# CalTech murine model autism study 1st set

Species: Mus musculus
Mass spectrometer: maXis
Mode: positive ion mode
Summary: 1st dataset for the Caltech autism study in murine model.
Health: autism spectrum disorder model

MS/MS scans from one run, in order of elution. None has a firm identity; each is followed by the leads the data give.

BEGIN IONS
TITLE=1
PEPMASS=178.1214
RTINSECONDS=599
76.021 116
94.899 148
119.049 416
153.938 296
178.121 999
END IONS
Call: Ion formula probably C11H16NO+.

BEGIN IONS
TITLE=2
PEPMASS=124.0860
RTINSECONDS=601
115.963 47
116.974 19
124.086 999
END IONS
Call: Ion formula probably C6H10N3+. A better scan would help confirm this.

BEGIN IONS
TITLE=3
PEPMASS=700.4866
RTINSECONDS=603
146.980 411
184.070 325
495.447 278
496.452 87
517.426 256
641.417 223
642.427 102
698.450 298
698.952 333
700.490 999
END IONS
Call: Composition C36H72NNaO8P+; not identified further. A better scan would help confirm this.

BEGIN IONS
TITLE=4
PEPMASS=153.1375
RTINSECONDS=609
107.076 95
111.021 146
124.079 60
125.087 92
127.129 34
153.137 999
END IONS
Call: Ion formula probably C9H17N2+.

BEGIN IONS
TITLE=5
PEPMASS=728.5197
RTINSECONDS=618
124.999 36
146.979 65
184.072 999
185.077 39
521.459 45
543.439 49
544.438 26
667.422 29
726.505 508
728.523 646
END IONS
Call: Likely formula C40H74NO8P ([M+H]+, ion C40H75NO8P+). Likely class: Glycerophospholipids. Confidence 0.87.
Fragment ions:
- m/z 184.072 C5H15NO4P+
- m/z 543.439 C35H59O4+
- m/z 728.523 C40H75NO8P+ precursor

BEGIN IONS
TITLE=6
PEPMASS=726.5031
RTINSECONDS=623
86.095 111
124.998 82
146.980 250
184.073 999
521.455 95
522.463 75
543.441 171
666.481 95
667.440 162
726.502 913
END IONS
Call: Tentatively the lipid PC 32:4 (C40H72NO8P, [M+H]+). A better scan would help confirm this. Confidence 0.69.
Fragment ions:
- m/z 86.095 C5H12N+
- m/z 184.073 C5H15NO4P+
- m/z 521.455 C33H61O4+
- m/z 666.481 C38H69NO6P+ loss of C2H4O2
- m/z 726.502 C40H73NO8P+ precursor

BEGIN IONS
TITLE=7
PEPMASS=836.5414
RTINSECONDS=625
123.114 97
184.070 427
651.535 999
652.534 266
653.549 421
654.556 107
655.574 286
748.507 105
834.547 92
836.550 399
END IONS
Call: Ion formula probably C46H79NO10P+.

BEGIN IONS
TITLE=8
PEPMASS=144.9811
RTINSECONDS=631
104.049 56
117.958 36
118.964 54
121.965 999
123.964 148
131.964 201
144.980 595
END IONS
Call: Reads as inorganic or metal-containing ion. Confidence 0.80.
